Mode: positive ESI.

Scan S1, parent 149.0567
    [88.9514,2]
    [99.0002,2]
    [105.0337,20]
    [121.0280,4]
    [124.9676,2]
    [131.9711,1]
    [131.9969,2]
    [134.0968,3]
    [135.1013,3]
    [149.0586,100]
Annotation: No confident match or formula. Eluted at 707 s.

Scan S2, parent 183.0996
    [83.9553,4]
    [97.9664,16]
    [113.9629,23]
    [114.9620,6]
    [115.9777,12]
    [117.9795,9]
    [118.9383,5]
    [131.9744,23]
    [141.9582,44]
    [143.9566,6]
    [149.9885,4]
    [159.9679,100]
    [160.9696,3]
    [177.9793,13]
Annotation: Likely inorganic or metal-containing ion. (p = 0.80). Eluted at 720 s.

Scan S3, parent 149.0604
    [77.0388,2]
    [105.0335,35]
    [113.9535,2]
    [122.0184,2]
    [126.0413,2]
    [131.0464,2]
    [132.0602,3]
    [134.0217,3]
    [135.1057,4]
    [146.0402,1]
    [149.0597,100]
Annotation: Tentatively Cinnamic acid, O=C(O)C=Cc1ccccc1 (C9H8O2, [M+H]+). (p = 0.61). Eluted at 752 s.
Peaks: m/z 77.0388 C6H5+ (loss of C3H4O2) | m/z 105.0335 C7H5O+ (loss of C2H4O) | m/z 149.0597 C9H9O2+ precursor
Structure candidates for C9H8O2 [M+H]+, most likely first: 0.61 Cinnamic acid, O=C(O)C=Cc1ccccc1 | 0.07 Vinyl benzoate, C=COC(=O)c1ccccc1 | 0.32 none of these

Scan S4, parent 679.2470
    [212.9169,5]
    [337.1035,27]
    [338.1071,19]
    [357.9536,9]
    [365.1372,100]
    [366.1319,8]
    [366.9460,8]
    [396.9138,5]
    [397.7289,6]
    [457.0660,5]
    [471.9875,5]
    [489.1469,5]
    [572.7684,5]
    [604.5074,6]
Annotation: Best ion formula, uncertain: C35H35N8O5S+. This scan alone may not settle the call. (p = 0.73). Eluted at 725 s.
Structure candidates for C35H34N8O5S [M+H]+, most likely first: 0.19 [C-]#[N+]C(=Cc1cc2c(s1)-c1ccc(N(C)CCOC(=O)NCc3ccc(COc4nc(N)nc5nc[nH]c45)cc3)cc1C2(C)C)C(=O)OC | 0.07 COC(=O)C(C#N)=Cc1cc2c(s1)-c1ccc(N(C)CCOC(=O)NCc3ccc(COc4nc(N)nc5nc[nH]c45)cc3)cc1C2(C)C | 0.74 none of these

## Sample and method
Species: Homo sapiens
Acquired on: maXis
Preparation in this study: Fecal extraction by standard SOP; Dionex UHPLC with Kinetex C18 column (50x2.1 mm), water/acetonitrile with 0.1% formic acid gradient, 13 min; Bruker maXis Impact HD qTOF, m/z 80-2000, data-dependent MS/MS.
Material: feces
Project: Danone fermentation study
